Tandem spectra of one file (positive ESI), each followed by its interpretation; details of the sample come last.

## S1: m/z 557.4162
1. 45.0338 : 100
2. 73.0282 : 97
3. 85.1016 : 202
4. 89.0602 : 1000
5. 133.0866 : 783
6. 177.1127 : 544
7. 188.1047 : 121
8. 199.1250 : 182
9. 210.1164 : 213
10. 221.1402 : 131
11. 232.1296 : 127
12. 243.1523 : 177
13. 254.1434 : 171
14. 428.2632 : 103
By mass alone: 133.0866 C6H13O3+, 89.0602 C4H9O2+, 85.1016 C6H13+, 73.0282 C3H5O2+, 45.0338 C2H5O+. Commonly read as 133.0866 (polyethylene glycol unit), 89.0602 (polyethylene glycol unit), though other structures fit. RT 11.7 min.

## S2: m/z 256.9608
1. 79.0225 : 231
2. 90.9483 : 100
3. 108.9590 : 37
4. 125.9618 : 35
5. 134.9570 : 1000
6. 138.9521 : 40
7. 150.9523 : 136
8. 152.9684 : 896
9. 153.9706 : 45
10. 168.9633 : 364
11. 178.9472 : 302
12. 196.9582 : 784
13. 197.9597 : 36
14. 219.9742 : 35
Reads as inorganic or metal-containing ion. Estimated probability 0.80. RT 16.5 min.

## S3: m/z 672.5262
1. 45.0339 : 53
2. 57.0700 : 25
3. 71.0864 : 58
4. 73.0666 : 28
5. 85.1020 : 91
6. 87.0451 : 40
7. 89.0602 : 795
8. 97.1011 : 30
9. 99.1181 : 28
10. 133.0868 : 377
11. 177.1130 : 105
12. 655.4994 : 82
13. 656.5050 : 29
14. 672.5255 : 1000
[M+NH4]+ of C34H70O11; a weak lead is CCCCCCCCCCCCCCOCCOCCOCCOCCOCCOCCOCCOCCOCCOCCO or something close to it. Likely class: Organooxygen compounds. Estimated probability 0.58. RT 11.1 min.
Peak assignments: 45.0339 = C2H5O+; 71.0864 = C5H11+; 85.1020 = C6H13+; 87.0451 = C4H7O2+; 89.0602 = C4H9O2+; 133.0868 = C6H13O3+; 177.1130 = C8H17O4+; 655.4994 = C34H71O11+ (loss of NH3); 672.5255 = C34H74NO11+ (precursor)
Possible structures for C34H70O11 [M+NH4]+ (probability): CCCCCCCCCCCCCCOCCOCCOCCOCCOCCOCCOCCOCCOCCOCCO, p=0.58; none of these, p=0.42

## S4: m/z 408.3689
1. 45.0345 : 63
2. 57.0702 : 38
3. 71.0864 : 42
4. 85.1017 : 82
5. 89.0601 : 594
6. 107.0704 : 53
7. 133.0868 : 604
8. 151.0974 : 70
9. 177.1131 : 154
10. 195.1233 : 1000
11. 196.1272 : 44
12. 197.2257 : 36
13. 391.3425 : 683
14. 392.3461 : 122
[M+NH4]+ of C22H46O5; a weak lead is 2-[2-[2-(2-tetradecoxyethoxy)ethoxy]ethoxy]ethanol, CCCCCCCCCCCCCCOCCOCCOCCOCCO or something close to it. Likely class: Organooxygen compounds. Estimated probability 0.68. RT 11.2 min.
Peak assignments: 45.0345 = C2H5O+; 71.0864 = C5H11+; 85.1017 = C6H13+; 107.0704 = C4H11O3+; 151.0974 = C6H15O4+; 195.1233 = C8H19O5+; 391.3425 = C22H47O5+ (loss of NH3)
Possible structures for C22H46O5 [M+NH4]+ (probability): 2-[2-[2-(2-tetradecoxyethoxy)ethoxy]ethoxy]ethanol, CCCCCCCCCCCCCCOCCOCCOCCOCCO, p=0.68; none of these, p=0.32

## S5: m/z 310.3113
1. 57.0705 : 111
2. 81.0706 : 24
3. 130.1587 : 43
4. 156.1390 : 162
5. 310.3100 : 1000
Likely formula C20H39NO ([M+H]+, ion C20H40NO+). Estimated probability 0.76. RT 11.3 min.
Peak assignments: 57.0705 = C4H9+; 81.0706 = C6H9+; 130.1587 = C8H20N+ (loss of C12H20O); 156.1390 = C9H18NO+ (loss of C11H22); 310.3100 = C20H40NO+ (precursor)

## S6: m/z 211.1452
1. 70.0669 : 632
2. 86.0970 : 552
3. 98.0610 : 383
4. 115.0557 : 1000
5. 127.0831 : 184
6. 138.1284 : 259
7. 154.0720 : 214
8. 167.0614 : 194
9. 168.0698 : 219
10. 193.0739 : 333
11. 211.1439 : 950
Likely formula C11H18N2O2 ([M+H]+, ion C11H19N2O2+). Likely class: Carboxylic acids and derivatives. Estimated probability 0.70. RT 11.9 min.
Peak assignments: 86.0970 = C5H12N+ (loss of C6H7NO2); 98.0610 = C5H8NO+ (loss of C6H11NO); 115.0557 = C9H7+ (loss of C2H12N2O2); 138.1284 = C9H16N+ (loss of C2H3NO2); 211.1439 = C11H19N2O2+ (precursor)
Possible structures for C11H18N2O2 [M+H]+ (probability): Cyclo(proline-leucine), CC(C)CC1NC(=O)C2CCCN2C1=O, p=0.47; none of these, p=0.53

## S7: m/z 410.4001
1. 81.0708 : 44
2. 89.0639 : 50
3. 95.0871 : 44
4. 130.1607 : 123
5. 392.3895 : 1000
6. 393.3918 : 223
The ion is C26H52NO2+. A better scan would help confirm this. Estimated probability 0.97. RT 11.5 min.
Peak assignments: 81.0708 = C6H9+; 392.3895 = C26H50NO+ (loss of H2O)

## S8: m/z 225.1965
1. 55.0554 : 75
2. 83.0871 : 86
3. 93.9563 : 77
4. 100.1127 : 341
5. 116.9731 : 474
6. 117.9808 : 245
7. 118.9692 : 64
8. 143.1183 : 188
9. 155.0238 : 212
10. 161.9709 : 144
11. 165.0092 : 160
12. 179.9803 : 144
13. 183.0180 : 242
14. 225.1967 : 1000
The ion is C13H25N2O+. A better scan would help confirm this. Much of the strong signal is not assigned to this ion. RT 13.1 min.

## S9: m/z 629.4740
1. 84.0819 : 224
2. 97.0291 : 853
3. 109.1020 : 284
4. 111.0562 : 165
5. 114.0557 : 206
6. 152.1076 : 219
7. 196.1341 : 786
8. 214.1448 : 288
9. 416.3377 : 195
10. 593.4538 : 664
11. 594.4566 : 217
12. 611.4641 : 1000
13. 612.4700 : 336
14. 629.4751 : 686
Neutral losses: H2O to 611.4641, 2 H2O to 593.4538. By mass alone: 114.0557 C5H8NO2+, 111.0562 C5H7N2O+, 109.1020 C8H13+, 97.0291 C5H5O2+, 84.0819 C5H10N+. Commonly read as 84.0819 (lysine or pipecolate immonium), though other structures fit. RT 10.9 min.

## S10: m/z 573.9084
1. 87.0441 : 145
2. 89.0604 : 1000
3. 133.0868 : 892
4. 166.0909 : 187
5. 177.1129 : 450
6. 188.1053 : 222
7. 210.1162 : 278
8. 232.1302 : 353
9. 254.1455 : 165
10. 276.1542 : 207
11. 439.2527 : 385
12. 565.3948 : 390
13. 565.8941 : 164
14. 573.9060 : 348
By mass alone: 133.0868 C6H13O3+, 89.0604 C4H9O2+, 87.0441 C4H7O2+. Commonly read as 133.0868 (polyethylene glycol unit), 89.0604 (polyethylene glycol unit), though other structures fit. RT 12.6 min.

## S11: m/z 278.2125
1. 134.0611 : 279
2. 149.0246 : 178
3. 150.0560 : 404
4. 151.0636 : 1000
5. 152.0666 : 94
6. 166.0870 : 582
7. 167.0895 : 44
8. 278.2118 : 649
[M+H]+ of C17H27NO2; best candidate, uncertain: 2-Ethylhexyl 4-(dimethylamino)benzoate, CCCCC(CC)COC(=O)c1ccc(N(C)C)cc1. Likely class: Benzene and substituted derivatives. Estimated probability 0.68. RT 10.8 min.
Peak assignments: 134.0611 = C8H8NO+ (loss of C9H20O); 150.0560 = C8H8NO2+ (loss of C9H20); 151.0636 = C8H9NO2+•; 166.0870 = C9H12NO2+ (loss of C8H16); 278.2118 = C17H28NO2+ (precursor)
Possible structures for C17H27NO2 [M+H]+ (probability): 2-Ethylhexyl 4-(dimethylamino)benzoate, CCCCC(CC)COC(=O)c1ccc(N(C)C)cc1, p=0.68; octyl 4-(dimethylamino)benzoate, CCCCCCCCOC(=O)c1ccc(N(C)C)cc1, p=0.08; none of these, p=0.24

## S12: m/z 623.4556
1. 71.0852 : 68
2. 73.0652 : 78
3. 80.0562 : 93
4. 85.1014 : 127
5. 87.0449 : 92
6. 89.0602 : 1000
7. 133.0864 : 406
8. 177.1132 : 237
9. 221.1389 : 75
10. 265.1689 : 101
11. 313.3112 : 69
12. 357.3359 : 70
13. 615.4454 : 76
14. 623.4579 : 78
By mass alone: 89.0602 C4H9O2+, 87.0449 C4H7O2+, 85.1014 C6H13+, 73.0652 C4H9O+, 71.0852 C5H11+. Commonly read as 89.0602 (polyethylene glycol unit), though other structures fit. RT 11.6 min.

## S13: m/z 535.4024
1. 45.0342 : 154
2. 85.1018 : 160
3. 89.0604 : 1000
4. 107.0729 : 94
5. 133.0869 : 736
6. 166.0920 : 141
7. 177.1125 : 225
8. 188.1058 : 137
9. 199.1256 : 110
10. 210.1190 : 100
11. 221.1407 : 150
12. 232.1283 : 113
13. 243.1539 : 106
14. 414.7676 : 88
By mass alone: 133.0869 C6H13O3+, 89.0604 C4H9O2+, 85.1018 C6H13+, 45.0342 C2H5O+. Commonly read as 133.0869 (polyethylene glycol unit), 89.0604 (polyethylene glycol unit), though other structures fit. RT 11.7 min.

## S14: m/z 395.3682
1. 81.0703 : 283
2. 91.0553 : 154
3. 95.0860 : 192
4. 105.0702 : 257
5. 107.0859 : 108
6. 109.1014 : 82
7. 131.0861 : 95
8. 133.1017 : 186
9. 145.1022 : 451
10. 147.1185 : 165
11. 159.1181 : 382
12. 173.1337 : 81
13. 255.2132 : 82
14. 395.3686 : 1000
Ion formula probably C29H47+. Likely class: Steroids and steroid derivatives. Estimated probability 0.88. RT 11.4 min.
Peak assignments: 81.0703 = C6H9+; 91.0553 = C7H7+; 95.0860 = C7H11+; 105.0702 = C8H9+; 107.0859 = C8H11+; 109.1014 = C8H13+; 131.0861 = C10H11+; 133.1017 = C10H13+; 145.1022 = C11H13+; 159.1181 = C12H15+; 173.1337 = C13H17+; 255.2132 = C19H27+ (loss of C10H20); 395.3686 = C29H47+ (precursor)
Possible structures (probability): Ikshusterol, CCC(CCC(C)C1CCC2C3C(O)C=C4CC(O)CCC4(C)C3CCC12C)C(C)C as [M+H-2H2O]+, p=0.19; Stigmast-4-ene-3,6-diol, CCC(CCC(C)C1CCC2C3CC(O)C4=CC(O)CCC4(C)C3CCC12C)C(C)C as [M+H-2H2O]+, p=0.04; CCC(CCC(C)C1CCC2C3C=CC4=CC=CCC4(C)C3CCC12C)C(C)C as [M+H]+, p=0.04; none of these, p=0.73

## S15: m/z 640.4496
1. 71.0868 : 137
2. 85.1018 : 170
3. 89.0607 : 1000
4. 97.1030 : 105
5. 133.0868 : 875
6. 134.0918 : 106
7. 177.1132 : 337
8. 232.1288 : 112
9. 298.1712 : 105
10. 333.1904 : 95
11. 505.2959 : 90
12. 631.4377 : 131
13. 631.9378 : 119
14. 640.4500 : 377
By mass alone: 133.0868 C6H13O3+, 89.0607 C4H9O2+, 85.1018 C6H13+. Commonly read as 133.0868 (polyethylene glycol unit), 89.0607 (polyethylene glycol unit), though other structures fit. RT 12.6 min.

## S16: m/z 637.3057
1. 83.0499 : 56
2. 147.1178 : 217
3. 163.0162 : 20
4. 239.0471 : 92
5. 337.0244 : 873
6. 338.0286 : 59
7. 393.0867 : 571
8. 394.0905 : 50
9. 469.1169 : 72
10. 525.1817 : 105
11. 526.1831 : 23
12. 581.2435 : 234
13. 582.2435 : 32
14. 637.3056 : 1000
Likely formula C33H50O8P2 ([M+H]+, ion C33H51O8P2+). A better scan would help confirm this. Estimated probability 0.74. RT 10.8 min.
Peak assignments: 83.0499 = C5H7O+; 147.1178 = C11H15+; 239.0471 = C11H12O4P+; 337.0244 = C11H15O8P2+; 393.0867 = C15H23O8P2+; 525.1817 = C25H35O8P2+ (loss of C8H16); 581.2435 = C29H43O8P2+ (loss of C4H8); 637.3056 = C33H51O8P2+ (precursor)
Possible structures for C33H50O8P2 [M+H]+ (probability): CC(C)(C)c1ccc(OP2(=O)OCC3(CO2)COP(=O)(Oc2ccc(C(C)(C)C)cc2C(C)(C)C)OC3)c(C(C)(C)C)c1, p=0.35; none of these, p=0.65

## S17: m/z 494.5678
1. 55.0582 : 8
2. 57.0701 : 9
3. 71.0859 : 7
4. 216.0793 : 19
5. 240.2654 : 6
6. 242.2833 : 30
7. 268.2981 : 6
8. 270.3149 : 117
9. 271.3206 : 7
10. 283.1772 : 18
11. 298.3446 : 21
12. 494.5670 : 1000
By mass alone: 71.0859 C5H11+, 57.0701 C4H9+. RT 11.6 min.

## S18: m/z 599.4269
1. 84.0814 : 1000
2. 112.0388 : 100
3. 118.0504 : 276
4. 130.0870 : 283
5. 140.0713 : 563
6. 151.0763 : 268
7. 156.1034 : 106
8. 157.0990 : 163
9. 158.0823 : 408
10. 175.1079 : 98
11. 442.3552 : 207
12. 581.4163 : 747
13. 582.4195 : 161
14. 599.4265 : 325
Formula candidates: C32H59N2O8+, score 0.80. If right, neutral C32H58N2O8, [M+H]+. Assuming C32H59N2O8+: fragments: 581.4163 C32H57N2O7+, 442.3552 C25H48NO5+, 175.1079 C7H15N2O3+, 158.0823 C7H12NO3+, 156.1034 C8H14NO2+, 151.0763 C9H11O2+, 140.0713 C7H10NO2+, 130.0870 C6H12NO2+, 118.0504 C4H8NO3+, 112.0388 C5H6NO2+, 84.0814 C5H10N+. Neutral losses: H2O to 581.4163. RT 11.4 min.

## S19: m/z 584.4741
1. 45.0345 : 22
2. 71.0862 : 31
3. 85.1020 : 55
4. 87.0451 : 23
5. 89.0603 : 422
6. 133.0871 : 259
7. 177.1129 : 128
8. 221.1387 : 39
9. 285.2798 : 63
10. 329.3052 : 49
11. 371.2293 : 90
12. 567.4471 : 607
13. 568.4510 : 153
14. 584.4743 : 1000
[M+NH4]+ of C30H62O9; a weak lead is CCCCCCCCCCCCCCOCCOCCOCCOCCOCCOCCOCCOCCO or something close to it. Likely class: Organooxygen compounds. Estimated probability 0.62. RT 11.2 min.
Peak assignments: 71.0862 = C5H11+; 85.1020 = C6H13+; 89.0603 = C4H9O2+; 133.0871 = C6H13O3+; 177.1129 = C8H17O4+; 221.1387 = C10H21O5+; 285.2798 = C18H37O2+; 371.2293 = C16H35O9+; 567.4471 = C30H63O9+ (loss of NH3); 584.4743 = C30H66NO9+ (precursor)
Possible structures for C30H62O9 [M+NH4]+ (probability): CCCCCCCCCCCCCCOCCOCCOCCOCCOCCOCCOCCOCCO, p=0.62; none of these, p=0.38

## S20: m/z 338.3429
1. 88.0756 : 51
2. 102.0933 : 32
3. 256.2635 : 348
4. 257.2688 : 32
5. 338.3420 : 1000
Likely N-cyclohexylhexadecanamide, CCCCCCCCCCCCCCCC(=O)NC1CCCCC1 or a close isomer (C22H43NO, [M+H]+). Likely class: Fatty Acyls. Estimated probability 0.75. RT 12.0 min.
Peak assignments: 88.0756 = C4H10NO+; 256.2635 = C16H34NO+ (loss of C6H10); 338.3420 = C22H44NO+ (precursor)
Possible structures for C22H43NO [M+H]+ (probability): N-cyclohexylhexadecanamide, CCCCCCCCCCCCCCCC(=O)NC1CCCCC1, p=0.75; none of these, p=0.25

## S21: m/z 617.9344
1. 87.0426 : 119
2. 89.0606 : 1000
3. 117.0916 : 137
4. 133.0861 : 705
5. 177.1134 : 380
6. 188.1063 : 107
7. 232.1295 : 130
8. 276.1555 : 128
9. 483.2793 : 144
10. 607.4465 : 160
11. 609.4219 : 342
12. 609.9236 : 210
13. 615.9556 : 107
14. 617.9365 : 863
By mass alone: 117.0916 C6H13O2+, 89.0606 C4H9O2+. Commonly read as 89.0606 (polyethylene glycol unit), though other structures fit. RT 12.6 min.

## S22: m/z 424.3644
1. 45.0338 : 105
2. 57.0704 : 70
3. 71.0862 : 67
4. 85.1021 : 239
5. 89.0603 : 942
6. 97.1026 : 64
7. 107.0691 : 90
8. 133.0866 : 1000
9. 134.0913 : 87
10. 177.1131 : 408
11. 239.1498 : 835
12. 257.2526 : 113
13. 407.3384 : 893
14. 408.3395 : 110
Likely Laureth-5, CCCCCCCCCCCCOCCOCCOCCOCCOCCO or a close isomer (C22H46O6, [M+NH4]+). Likely class: Organooxygen compounds. Estimated probability 0.80. RT 10.5 min.
Peak assignments: 45.0338 = C2H5O+; 57.0704 = C4H9+; 71.0862 = C5H11+; 85.1021 = C6H13+; 97.1026 = C7H13+; 239.1498 = C10H23O6+ (loss of C12H27N); 407.3384 = C22H47O6+ (loss of NH3)
Possible structures for C22H46O6 [M+NH4]+ (probability): Laureth-5, CCCCCCCCCCCCOCCOCCOCCOCCOCCO, p=0.80; none of these, p=0.20

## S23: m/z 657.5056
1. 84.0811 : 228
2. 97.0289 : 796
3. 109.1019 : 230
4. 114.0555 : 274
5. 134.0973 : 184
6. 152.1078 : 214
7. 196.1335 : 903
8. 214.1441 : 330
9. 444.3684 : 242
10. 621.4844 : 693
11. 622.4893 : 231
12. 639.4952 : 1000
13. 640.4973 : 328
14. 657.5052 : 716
Formula candidates: C36H69N2O8+, score 0.84. If right, neutral C36H68N2O8, [M+H]+. Assuming C36H69N2O8+: fragment formulas: 639.4952 C36H67N2O7+, 621.4844 C36H65N2O6+, 444.3684 C25H50NO5+, 214.1441 C11H20NO3+, 196.1335 C11H18NO2+, 152.1078 C9H14NO+, 134.0973 C9H12N+, 114.0555 C5H8NO2+, 109.1019 C8H13+, 97.0289 C5H5O2+, 84.0811 C5H10N+. Neutral losses: H2O to 639.4952, 2 H2O to 621.4844. RT 11.6 min.

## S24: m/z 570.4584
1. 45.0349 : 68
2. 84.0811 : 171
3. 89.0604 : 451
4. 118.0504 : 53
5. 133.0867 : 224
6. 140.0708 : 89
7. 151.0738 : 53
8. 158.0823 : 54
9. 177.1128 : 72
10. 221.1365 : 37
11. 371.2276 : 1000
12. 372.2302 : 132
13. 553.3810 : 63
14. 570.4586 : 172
Likely formula C29H60O9 ([M+NH4]+, ion C29H64NO9+). Estimated probability 0.84. RT 10.7 min.
Peak assignments: 89.0604 = C4H9O2+; 133.0867 = C6H13O3+; 158.0823 = C7H12NO3+; 177.1128 = C8H17O4+; 371.2276 = C16H35O9+ (loss of C13H29N); 570.4586 = C29H64NO9+ (precursor)
Possible structures for C29H60O9 [M+NH4]+ (probability): CCCCCCCCCCCC(C)OCCOCCOCCOCCOCCOCCOCCOCCO, p=0.42; CCCCCCCCCCCCCOCCOCCOCCOCCOCCOCCOCCOCCO, p=0.04; CCCCCCCCCCC(CC)OCCOCCOCCOCCOCCOCCOCCOCCO (in silico), p=0.03; none of these, p=0.51

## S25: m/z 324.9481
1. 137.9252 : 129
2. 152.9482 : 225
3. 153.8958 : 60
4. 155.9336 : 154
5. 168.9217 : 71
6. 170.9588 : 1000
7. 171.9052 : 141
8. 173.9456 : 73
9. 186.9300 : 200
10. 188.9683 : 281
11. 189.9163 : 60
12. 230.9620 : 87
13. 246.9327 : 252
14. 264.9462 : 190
Reads as inorganic or metal-containing ion. Estimated probability 0.80. RT 17.9 min.

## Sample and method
Species: Streptomyces sp. BRA-346
MS platform: ESI-qQTOF Impact II
Dose: 100 ug/ml
Medium: A1 medium
Treatment: ampicillin
Project: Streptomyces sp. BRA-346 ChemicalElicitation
